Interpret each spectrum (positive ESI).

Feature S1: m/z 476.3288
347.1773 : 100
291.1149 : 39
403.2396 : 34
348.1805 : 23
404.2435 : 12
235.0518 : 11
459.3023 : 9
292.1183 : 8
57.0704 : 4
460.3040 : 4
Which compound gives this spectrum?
Tentatively bis(2,4-ditert-butylphenyl) hydrogen phosphite, CC(C)(C)c1ccc(OP(O)Oc2ccc(C(C)(C)C)cc2C(C)(C)C)c(C(C)(C)C)c1 (C28H43O3P, [M+NH4]+). Class: Benzene and substituted derivatives. Estimated probability 0.59. tR 7.4 min.
Chance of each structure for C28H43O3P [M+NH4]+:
- bis(2,4-ditert-butylphenyl) hydrogen phosphite, CC(C)(C)c1ccc(OP(O)Oc2ccc(C(C)(C)C)cc2C(C)(C)C)c(C(C)(C)C)c1 (0.59)
- something else (0.41)
Peaks:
- 57.0704 C4H9+
- 235.0518 C12H12O3P+
- 291.1149 C16H20O3P+ (C12H27N lost)
- 347.1773 C20H28O3P+ (C8H19N lost)
- 403.2396 C24H36O3P+ (C4H11N lost)
- 459.3023 C28H44O3P+ (NH3 lost)

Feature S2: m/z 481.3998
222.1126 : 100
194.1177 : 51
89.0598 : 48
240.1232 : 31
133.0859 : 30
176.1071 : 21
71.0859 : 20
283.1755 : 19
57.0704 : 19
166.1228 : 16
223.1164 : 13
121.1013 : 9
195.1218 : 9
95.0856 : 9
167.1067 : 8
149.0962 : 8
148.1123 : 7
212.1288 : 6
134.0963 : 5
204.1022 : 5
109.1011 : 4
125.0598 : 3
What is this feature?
Likely formula C28H49NO4 ([M+NH4]+, ion C28H53N2O4+). Estimated probability 0.79. tR 7.4 min.
Peaks:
- 57.0704 C4H9+
- 71.0859 C5H11+
- 95.0856 C7H11+
- 109.1011 C8H13+
- 121.1013 C9H13+
- 134.0963 C9H12N+
- 148.1123 C10H14N+
- 149.0962 C10H13O+
- 166.1228 C10H16NO+
- 167.1067 C10H15O2+
- 176.1071 C11H14NO+
- 194.1177 C11H16NO2+
- 204.1022 C12H14NO2+
- 212.1288 C11H18NO3+
- 222.1126 C12H16NO3+
- 240.1232 C12H18NO4+

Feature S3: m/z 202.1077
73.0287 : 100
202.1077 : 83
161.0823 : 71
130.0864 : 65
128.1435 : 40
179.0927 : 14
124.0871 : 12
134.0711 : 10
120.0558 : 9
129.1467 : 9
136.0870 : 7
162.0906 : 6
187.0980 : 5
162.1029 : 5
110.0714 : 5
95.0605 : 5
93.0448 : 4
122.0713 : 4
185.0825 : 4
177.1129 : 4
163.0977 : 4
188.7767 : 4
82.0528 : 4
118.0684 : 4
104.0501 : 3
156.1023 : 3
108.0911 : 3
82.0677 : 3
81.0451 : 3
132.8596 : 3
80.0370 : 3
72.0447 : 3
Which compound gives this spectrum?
Composition C9H16NO4+; not identified further. A better scan would help confirm this. Estimated probability 0.98. tR 7.4 min.
Peaks:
- 73.0287 C3H5O2+ (C6H11NO2 lost)
- 130.0864 C6H12NO2+ (C3H4O2 lost)
- 202.1077 precursor

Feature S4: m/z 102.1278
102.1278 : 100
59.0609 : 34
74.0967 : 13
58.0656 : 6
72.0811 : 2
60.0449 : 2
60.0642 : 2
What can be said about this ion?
Composition C6H16N+; not identified further. tR 7.4 min.

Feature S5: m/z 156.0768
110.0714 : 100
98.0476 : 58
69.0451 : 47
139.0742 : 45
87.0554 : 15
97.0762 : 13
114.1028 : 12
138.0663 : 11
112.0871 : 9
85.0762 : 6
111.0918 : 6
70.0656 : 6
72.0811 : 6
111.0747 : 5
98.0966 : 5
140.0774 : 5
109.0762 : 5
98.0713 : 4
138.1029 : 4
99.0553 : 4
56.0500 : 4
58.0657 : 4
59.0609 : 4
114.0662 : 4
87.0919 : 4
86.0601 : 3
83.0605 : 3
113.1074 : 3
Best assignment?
Likely histidine, NC(Cc1c[nH]cn1)C(=O)O (C6H9N3O2, [M+H]+). Estimated probability 0.77. tR 7.4 min.
Chance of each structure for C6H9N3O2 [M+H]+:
- histidine, NC(Cc1c[nH]cn1)C(=O)O (0.77)
- something else (0.23)
Peaks:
- 56.0500 C3H6N+ (C3H4N2O2 lost)
- 69.0451 C3H5N2+ (C3H5NO2 lost)
- 70.0656 C4H8N+ (C2H2N2O2 lost)
- 72.0811 C4H10N+ (C2N2O2 lost)
- 85.0762 C4H9N2+ (C2HNO2 lost)
- 87.0554 C3H7N2O+ (C3H3NO lost)
- 97.0762 C5H9N2+ (CHNO2 lost)
- 98.0713 C4H8N3+ (C2H2O2 lost)
- 99.0553 C4H7N2O+ (C2H3NO lost)
- 110.0714 C5H8N3+ histidine immonium
- 112.0871 C5H10N3+ (CO2 lost)
- 138.0663 C6H8N3O+ (H2O lost)
- 139.0742 C6H9N3O+•

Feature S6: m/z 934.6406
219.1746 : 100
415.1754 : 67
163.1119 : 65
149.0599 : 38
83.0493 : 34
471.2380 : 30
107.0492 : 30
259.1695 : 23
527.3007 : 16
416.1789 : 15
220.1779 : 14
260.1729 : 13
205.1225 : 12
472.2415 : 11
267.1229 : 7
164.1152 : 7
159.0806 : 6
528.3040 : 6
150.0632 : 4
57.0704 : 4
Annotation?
Tentatively CC(C)(C)c1cc(CCC(=O)OCC(CO)(COC(=O)CCc2cc(C(C)(C)C)c(O)c(C(C)(C)C)c2)COC(=O)CCc2cc(C(C)(C)C)c(O)c(C(C)(C)C)c2)cc(C(C)(C)C)c1O (C56H84O10, [M+NH4]+). Class: Benzene and substituted derivatives. Estimated probability 0.68. tR 7.5 min.
Chance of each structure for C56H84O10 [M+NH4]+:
- CC(C)(C)c1cc(CCC(=O)OCC(CO)(COC(=O)CCc2cc(C(C)(C)C)c(O)c(C(C)(C)C)c2)COC(=O)CCc2cc(C(C)(C)C)c(O)c(C(C)(C)C)c2)cc(C(C)(C)C)c1O (0.68)
- something else (0.32)
Peaks:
- 83.0493 C5H7O+
- 107.0492 C7H7O+
- 149.0599 C9H9O2+
- 159.0806 C11H11O+
- 163.1119 C11H15O+
- 205.1225 C13H17O2+
- 219.1746 C15H23O+
- 259.1695 C17H23O2+
- 267.1229 C14H19O5+
- 415.1754 C23H27O7+
- 471.2380 C27H35O7+
- 527.3007 C31H43O7+

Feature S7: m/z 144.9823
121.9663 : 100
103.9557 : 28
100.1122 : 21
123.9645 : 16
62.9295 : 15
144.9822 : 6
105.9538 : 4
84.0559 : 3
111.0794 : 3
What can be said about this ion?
Likely inorganic or metal-containing ion. Estimated probability 0.80. tR 7.5 min.

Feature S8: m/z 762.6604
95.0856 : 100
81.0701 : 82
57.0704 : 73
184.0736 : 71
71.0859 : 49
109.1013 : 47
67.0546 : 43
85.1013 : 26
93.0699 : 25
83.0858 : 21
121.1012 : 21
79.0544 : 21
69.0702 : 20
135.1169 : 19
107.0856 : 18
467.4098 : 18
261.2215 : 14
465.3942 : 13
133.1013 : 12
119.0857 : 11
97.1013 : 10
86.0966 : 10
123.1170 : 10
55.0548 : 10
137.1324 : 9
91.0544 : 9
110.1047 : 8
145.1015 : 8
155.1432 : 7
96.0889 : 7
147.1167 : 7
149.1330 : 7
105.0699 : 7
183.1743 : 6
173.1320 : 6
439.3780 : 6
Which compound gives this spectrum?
Fragments with one fitting formula: 155.1432 C10H19O+, 149.1330 C11H17+, 147.1167 C11H15+, 145.1015 C11H13+, 137.1324 C10H17+, 135.1169 C10H15+, 133.1013 C10H13+, 123.1170 C9H15+, 121.1012 C9H13+, 119.0857 C9H11+, 109.1013 C8H13+, 107.0856 C8H11+, 105.0699 C8H9+, 97.1013 C7H13+, 95.0856 C7H11+, 93.0699 C7H9+, 91.0544 C7H7+, 86.0966 C5H12N+, 85.1013 C6H13+, 83.0858 C6H11+, 81.0701 C6H9+, 79.0544 C6H7+, 71.0859 C5H11+, 69.0702 C5H9+, 67.0546 C5H7+, 57.0704 C4H9+, 55.0548 C4H7+. Formula: undetermined. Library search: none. tR 7.5 min.

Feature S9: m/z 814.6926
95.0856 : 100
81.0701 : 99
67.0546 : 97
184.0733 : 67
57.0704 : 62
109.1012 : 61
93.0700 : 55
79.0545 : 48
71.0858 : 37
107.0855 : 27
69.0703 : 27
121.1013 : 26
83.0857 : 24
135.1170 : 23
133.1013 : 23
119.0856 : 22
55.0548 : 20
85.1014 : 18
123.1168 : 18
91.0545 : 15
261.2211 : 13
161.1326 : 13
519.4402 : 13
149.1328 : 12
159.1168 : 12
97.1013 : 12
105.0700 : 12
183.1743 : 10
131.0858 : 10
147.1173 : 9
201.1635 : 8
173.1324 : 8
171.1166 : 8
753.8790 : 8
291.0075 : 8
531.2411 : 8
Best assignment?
Fragments with one fitting formula: 173.1324 C13H17+, 171.1166 C13H15+, 161.1326 C12H17+, 159.1168 C12H15+, 149.1328 C11H17+, 147.1173 C11H15+, 135.1170 C10H15+, 133.1013 C10H13+, 131.0858 C10H11+, 123.1168 C9H15+, 121.1013 C9H13+, 119.0856 C9H11+, 109.1012 C8H13+, 107.0855 C8H11+, 105.0700 C8H9+, 97.1013 C7H13+, 95.0856 C7H11+, 93.0700 C7H9+, 91.0545 C7H7+, 85.1014 C6H13+, 83.0857 C6H11+, 81.0701 C6H9+, 79.0545 C6H7+, 71.0858 C5H11+, 69.0703 C5H9+, 67.0546 C5H7+, 57.0704 C4H9+, 55.0548 C4H7+. Formula: undetermined. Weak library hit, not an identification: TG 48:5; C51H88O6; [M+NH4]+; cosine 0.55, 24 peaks. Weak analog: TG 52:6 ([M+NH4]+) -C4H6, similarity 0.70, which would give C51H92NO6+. tR 7.5 min.

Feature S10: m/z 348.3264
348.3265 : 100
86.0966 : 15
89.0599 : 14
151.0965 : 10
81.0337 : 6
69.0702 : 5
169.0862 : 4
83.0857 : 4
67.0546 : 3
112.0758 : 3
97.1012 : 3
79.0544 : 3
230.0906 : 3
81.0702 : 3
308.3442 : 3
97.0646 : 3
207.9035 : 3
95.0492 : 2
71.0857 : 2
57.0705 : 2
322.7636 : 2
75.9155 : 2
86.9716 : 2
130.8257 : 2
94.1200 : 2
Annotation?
Tentative composition C23H42NO+. Estimated probability 0.82. tR 7.5 min.
Peaks:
- 57.0705 C4H9+
- 67.0546 C5H7+
- 69.0702 C5H9+
- 71.0857 C5H11+
- 79.0544 C6H7+
- 81.0337 C5H5O+
- 81.0702 C6H9+
- 83.0857 C6H11+
- 86.0966 C5H12N+
- 95.0492 C6H7O+
- 97.0646 C6H9O+
- 97.1012 C7H13+
- 112.0758 C6H10NO+
- 348.3265 precursor

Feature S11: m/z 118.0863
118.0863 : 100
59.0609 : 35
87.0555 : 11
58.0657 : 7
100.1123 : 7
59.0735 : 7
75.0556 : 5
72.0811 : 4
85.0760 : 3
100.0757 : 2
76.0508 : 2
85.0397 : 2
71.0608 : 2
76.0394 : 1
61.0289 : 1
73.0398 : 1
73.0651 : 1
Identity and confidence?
Composition C5H12NO2+; not identified further. tR 7.5 min.

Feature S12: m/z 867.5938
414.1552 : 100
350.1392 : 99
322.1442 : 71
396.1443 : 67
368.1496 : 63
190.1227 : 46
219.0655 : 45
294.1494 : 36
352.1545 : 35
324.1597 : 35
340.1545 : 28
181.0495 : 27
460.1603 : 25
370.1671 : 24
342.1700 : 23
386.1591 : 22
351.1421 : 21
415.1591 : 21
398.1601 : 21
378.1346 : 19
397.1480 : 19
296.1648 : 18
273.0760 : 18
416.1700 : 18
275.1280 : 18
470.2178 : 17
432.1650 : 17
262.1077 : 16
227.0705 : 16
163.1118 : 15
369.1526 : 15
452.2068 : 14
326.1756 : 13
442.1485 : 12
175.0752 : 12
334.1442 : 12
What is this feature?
Fragments with one fitting formula: 163.1118 C11H15O+. Formula: undetermined. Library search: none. tR 7.5 min.

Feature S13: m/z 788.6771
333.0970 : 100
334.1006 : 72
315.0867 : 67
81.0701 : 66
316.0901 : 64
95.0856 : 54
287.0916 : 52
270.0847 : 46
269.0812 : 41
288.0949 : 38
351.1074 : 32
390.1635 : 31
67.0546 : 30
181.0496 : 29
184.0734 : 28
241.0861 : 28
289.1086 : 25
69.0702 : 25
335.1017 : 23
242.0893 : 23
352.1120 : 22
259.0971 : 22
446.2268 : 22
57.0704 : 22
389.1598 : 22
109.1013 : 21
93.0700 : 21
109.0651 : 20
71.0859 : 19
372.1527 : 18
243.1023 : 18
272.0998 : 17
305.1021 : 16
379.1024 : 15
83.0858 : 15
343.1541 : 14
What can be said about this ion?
Tentative composition C49H90NO6+. tR 7.5 min.

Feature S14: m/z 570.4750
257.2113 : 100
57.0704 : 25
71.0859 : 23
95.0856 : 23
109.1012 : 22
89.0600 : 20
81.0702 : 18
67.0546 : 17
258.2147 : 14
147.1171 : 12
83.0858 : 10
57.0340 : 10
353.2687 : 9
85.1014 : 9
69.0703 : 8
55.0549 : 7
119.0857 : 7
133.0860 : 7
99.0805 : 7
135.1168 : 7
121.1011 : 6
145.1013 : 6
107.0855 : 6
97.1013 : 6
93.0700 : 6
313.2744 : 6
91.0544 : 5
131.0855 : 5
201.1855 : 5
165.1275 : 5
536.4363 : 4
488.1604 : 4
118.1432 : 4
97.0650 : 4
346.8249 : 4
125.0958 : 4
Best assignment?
Tentative composition C33H64NO6+. tR 7.5 min.
Peaks:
- 55.0549 C4H7+
- 57.0340 C3H5O+
- 57.0704 C4H9+
- 67.0546 C5H7+
- 69.0703 C5H9+
- 71.0859 C5H11+
- 81.0702 C6H9+
- 83.0858 C6H11+
- 85.1014 C6H13+
- 91.0544 C7H7+
- 93.0700 C7H9+
- 95.0856 C7H11+
- 97.1013 C7H13+
- 99.0805 C6H11O+
- 107.0855 C8H11+
- 109.1012 C8H13+
- 119.0857 C9H11+
- 121.1011 C9H13+
- 131.0855 C10H11+
- 135.1168 C10H15+
- 145.1013 C11H13+
- 147.1171 C11H15+
- 165.1275 C11H17O+
- 201.1855 C12H25O2+
- 257.2113 C15H29O3+
- 313.2744 C19H37O3+
- 353.2687 C21H37O4+

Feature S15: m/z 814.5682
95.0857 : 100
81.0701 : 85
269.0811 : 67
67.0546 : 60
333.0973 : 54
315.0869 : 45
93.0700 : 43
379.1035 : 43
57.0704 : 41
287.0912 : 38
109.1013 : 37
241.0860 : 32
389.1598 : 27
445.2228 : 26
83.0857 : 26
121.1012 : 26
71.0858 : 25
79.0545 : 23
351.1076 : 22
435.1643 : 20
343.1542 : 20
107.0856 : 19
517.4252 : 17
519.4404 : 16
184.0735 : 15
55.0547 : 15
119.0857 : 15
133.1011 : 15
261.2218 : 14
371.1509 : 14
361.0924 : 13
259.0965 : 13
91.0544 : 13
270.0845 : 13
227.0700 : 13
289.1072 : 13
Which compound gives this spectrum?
Fragments with one fitting formula: 133.1011 C10H13+, 121.1012 C9H13+, 119.0857 C9H11+, 109.1013 C8H13+, 107.0856 C8H11+, 95.0857 C7H11+, 93.0700 C7H9+, 91.0544 C7H7+, 83.0857 C6H11+, 81.0701 C6H9+, 79.0545 C6H7+, 71.0858 C5H11+, 67.0546 C5H7+, 57.0704 C4H9+, 55.0547 C4H7+. Formula: undetermined. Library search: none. tR 7.6 min.

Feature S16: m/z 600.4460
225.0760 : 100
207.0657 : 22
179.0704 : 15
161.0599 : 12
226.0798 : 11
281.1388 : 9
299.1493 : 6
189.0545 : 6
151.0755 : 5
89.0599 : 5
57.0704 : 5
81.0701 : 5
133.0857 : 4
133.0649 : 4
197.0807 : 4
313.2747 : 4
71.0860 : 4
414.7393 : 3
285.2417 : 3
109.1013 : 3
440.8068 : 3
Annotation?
Likely formula C33H58O8 ([M+NH4]+, ion C33H62NO8+). Class: Carboxylic acids and derivatives. Estimated probability 0.81. tR 7.6 min.
Peaks:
- 57.0704 C4H9+
- 81.0701 C6H9+
- 133.0649 C9H9O+
- 151.0755 C9H11O2+
- 161.0599 C10H9O2+
- 179.0704 C10H11O3+
- 189.0545 C11H9O3+
- 197.0807 C10H13O4+
- 207.0657 C11H11O4+
- 225.0760 C11H13O5+
- 281.1388 C15H21O5+
- 299.1493 C15H23O6+

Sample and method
Source: Homo sapiens
Acquired on: Q Exactive
Study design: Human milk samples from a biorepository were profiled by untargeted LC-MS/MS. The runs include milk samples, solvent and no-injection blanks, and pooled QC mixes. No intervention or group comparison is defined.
Material: human milk
Keywords: Human milk, Breastmilk
Accession: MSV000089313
